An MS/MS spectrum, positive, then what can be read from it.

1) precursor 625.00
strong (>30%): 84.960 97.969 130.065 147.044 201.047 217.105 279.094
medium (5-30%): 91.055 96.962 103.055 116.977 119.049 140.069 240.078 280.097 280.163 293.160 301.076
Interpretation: Likely inorganic or metal-containing ion. This scan alone may not settle the call. Estimated probability 0.78. Retention 2.4 min.

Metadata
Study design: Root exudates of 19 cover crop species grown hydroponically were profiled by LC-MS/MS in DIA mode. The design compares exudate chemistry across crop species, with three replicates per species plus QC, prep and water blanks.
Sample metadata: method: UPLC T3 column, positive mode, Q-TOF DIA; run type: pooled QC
Data set: CoverCrop RootExudates LCMS/MS DIA
Accession: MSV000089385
